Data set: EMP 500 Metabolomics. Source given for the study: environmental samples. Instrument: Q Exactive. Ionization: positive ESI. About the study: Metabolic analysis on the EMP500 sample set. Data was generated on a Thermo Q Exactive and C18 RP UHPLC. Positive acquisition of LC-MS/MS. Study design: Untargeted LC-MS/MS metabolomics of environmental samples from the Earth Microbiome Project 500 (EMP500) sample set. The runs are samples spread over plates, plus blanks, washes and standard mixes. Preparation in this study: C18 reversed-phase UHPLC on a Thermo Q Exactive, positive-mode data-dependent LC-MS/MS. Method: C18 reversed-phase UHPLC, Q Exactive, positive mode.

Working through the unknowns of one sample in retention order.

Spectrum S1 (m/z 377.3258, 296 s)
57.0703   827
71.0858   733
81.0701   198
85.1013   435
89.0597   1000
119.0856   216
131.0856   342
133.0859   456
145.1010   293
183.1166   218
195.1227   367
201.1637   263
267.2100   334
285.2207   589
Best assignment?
Likely formula C21H44O5 ([M+H]+, ion C21H45O5+).
Candidates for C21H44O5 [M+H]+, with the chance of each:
- 2-[2-[2-(2-tridecoxyethoxy)ethoxy]ethoxy]ethanol, CCCCCCCCCCCCCOCCOCCOCCOCCO: 30%
- 2-[2-[2-(2-tridecan-7-yloxyethoxy)ethoxy]ethoxy]ethanol, CCCCCCC(CCCCCC)OCCOCCOCCOCCO: 5%
- 2-[2-[2-(2-tridecan-6-yloxyethoxy)ethoxy]ethoxy]ethanol, CCCCCCCC(CCCCC)OCCOCCOCCOCCO: 5%
- 2-[2-[2-(2-tridecan-5-yloxyethoxy)ethoxy]ethoxy]ethanol, CCCCCCCCC(CCCC)OCCOCCOCCOCCO: 4%
- 2-[2-(2-hydroxyethoxy)ethoxy]-1-pentadecoxyethanol, CCCCCCCCCCCCCCCOC(O)COCCOCCO: 4%
- other: 52%
Fragment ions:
- 57.0703 = C4H9+
- 71.0858 = C5H11+
- 81.0701 = C6H9+
- 85.1013 = C6H13+
- 119.0856 = C9H11+
- 131.0856 = C10H11+
- 145.1010 = C11H13+
- 195.1227 = C8H19O5+
- 201.1637 = C15H21+

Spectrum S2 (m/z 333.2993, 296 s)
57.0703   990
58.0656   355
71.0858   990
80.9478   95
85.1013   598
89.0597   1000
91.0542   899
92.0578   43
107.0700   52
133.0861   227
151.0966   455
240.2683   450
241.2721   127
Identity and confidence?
[M+H]+ of C19H40O4; a weak lead is 2-[2-(2-tridecoxyethoxy)ethoxy]ethanol, CCCCCCCCCCCCCOCCOCCOCCO or something close to it.
Candidates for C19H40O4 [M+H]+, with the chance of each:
- 2-[2-(2-tridecoxyethoxy)ethoxy]ethanol, CCCCCCCCCCCCCOCCOCCOCCO: 57%
- 2-[2-[2-(11-methyldodecoxy)ethoxy]ethoxy]ethanol, CC(C)CCCCCCCCCCOCCOCCOCCO: 6%
- other: 37%
Fragment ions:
- 57.0703 = C4H9+
- 71.0858 = C5H11+
- 85.1013 = C6H13+
- 91.0542 = C7H7+
- 107.0700 = C4H11O3+
- 151.0966 = C6H15O4+

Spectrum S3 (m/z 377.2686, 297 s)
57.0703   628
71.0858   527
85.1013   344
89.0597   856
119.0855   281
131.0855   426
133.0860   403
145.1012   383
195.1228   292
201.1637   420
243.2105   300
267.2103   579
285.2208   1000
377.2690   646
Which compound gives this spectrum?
Best ion formula, uncertain: C23H37O4+.
Fragment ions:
- 57.0703 = C4H9+
- 71.0858 = C5H11+
- 85.1013 = C6H13+
- 119.0855 = C9H11+
- 131.0855 = C10H11+
- 145.1012 = C11H13+
- 201.1637 = C15H21+
- 243.2105 = C18H27+
- 267.2103 = C20H27+
- 285.2208 = C20H29O+ (loss of C3H8O3)
- 377.2690 = precursor

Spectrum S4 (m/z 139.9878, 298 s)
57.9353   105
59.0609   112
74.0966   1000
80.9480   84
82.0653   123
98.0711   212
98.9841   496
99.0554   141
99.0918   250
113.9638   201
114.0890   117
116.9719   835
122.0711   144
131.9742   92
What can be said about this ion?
Reads as inorganic or metal-containing ion. This scan alone may not settle the call.

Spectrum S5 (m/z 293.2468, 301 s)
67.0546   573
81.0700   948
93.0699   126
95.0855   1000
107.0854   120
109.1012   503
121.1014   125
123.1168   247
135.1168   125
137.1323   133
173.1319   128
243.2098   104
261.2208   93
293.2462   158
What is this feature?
Tentatively the lipid FA 18:3 methyl ester (C19H32O2, [M+H]+).
Fragment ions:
- 67.0546 = C5H7+
- 81.0700 = C6H9+
- 93.0699 = C7H9+
- 95.0855 = C7H11+
- 107.0854 = C8H11+
- 109.1012 = C8H13+
- 121.1014 = C9H13+
- 123.1168 = C9H15+
- 135.1168 = C10H15+
- 137.1323 = C10H17+
- 243.2098 = C18H27+ (loss of CH6O2)
- 261.2208 = C18H29O+ (loss of CH4O)
- 293.2462 = precursor

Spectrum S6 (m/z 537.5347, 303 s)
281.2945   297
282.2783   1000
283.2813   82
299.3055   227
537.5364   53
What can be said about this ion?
[M+H]+ of C34H68N2O2; a weak lead is N-[2-(hexadecanoylamino)ethyl]hexadecanamide, CCCCCCCCCCCCCCCC(=O)NCCNC(=O)CCCCCCCCCCCCCCC or something close to it.
Candidates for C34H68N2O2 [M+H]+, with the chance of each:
- N-[2-(hexadecanoylamino)ethyl]hexadecanamide, CCCCCCCCCCCCCCCC(=O)NCCNC(=O)CCCCCCCCCCCCCCC: 68%
- other: 32%
Fragment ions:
- 281.2945 = C18H37N2+
- 282.2783 = C18H36NO+
- 299.3055 = C18H39N2O+
- 537.5364 = precursor

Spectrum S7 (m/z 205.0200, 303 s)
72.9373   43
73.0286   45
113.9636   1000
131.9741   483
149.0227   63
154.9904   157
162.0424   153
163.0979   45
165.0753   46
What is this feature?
Reads as inorganic or metal-containing ion.

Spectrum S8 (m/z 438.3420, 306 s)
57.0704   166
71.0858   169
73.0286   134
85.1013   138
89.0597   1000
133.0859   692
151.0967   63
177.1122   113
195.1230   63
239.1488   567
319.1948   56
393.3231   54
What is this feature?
Likely formula C22H44O7 ([M+NH4]+, ion C22H48NO7+). Class: Carboxylic acids and derivatives.
Fragment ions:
- 57.0704 = C4H9+
- 71.0858 = C5H11+
- 73.0286 = C3H5O2+
- 85.1013 = C6H13+
- 89.0597 = C4H9O2+
- 133.0859 = C6H13O3+
- 151.0967 = C6H15O4+
- 177.1122 = C8H17O4+
- 195.1230 = C8H19O5+
- 239.1488 = C10H23O6+
- 393.3231 = C21H45O6+ (loss of CH3NO)

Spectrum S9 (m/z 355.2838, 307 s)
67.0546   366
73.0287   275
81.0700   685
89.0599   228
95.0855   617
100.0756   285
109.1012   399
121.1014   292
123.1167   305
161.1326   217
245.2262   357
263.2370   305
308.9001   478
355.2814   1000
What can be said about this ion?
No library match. No formula scored well. By mass alone: 123.1167 C9H15+, 121.1014 C9H13+, 109.1012 C8H13+, 95.0855 C7H11+, 89.0599 C4H9O2+, 81.0700 C6H9+, 73.0287 C3H5O2+, 67.0546 C5H7+.

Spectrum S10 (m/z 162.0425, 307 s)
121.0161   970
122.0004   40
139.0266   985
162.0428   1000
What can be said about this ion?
Reads as calcium adduct ion (CaC2H10N4O2+).

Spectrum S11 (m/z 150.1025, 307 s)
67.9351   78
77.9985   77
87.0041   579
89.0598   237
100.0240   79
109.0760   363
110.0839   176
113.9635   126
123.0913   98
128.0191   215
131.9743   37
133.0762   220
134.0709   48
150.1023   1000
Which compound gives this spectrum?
Composition C8H12N3+; not identified further. This scan alone may not settle the call.

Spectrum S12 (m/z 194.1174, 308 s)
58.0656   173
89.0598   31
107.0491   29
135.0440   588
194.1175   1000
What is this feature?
Likely formula C11H16NO2 ([M]+, ion C11H16NO2+).
Candidates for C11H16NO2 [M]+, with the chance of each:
- (4-carboxyphenyl)methyl-trimethylazanium, C[N+](C)(C)Cc1ccc(C(=O)O)cc1: 57%
- (3-carboxyphenyl)methyl-trimethylazanium, C[N+](C)(C)Cc1cccc(C(=O)O)c1: 6%
- other: 37%
Fragment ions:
- 58.0656 = C3H8N+
- 107.0491 = C7H7O+ (loss of C4H9NO)
- 135.0440 = C8H7O2+ (loss of C3H9N)
- 194.1175 = precursor

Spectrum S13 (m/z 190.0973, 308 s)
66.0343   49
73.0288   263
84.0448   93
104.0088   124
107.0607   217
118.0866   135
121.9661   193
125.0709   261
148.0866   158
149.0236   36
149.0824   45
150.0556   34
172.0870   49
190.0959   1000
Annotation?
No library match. No formula scored well. Neutral losses: H2O to 172.0870, C2H2O to 148.0866. By mass alone: 148.0866 C8H10N3+, 107.0607 C6H7N2+, 84.0448 C4H6NO+, 66.0343 C4H4N+.

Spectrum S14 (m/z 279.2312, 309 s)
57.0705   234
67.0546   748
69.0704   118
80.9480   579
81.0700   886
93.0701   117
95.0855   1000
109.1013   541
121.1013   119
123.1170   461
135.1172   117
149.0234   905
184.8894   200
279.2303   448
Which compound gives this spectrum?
Tentatively the lipid FA 18:2;O (C18H32O3, [M+H-H2O]+).
Fragment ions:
- 57.0705 = C4H9+
- 67.0546 = C5H7+
- 69.0704 = C5H9+
- 81.0700 = C6H9+
- 93.0701 = C7H9+
- 95.0855 = C7H11+
- 109.1013 = C8H13+
- 121.1013 = C9H13+
- 123.1170 = C9H15+
- 135.1172 = C10H15+
- 279.2303 = precursor

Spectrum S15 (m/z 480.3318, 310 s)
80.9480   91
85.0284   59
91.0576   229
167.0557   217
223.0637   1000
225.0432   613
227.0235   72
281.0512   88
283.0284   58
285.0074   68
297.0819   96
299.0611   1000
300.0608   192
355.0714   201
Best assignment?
Reads as siloxane background ion.
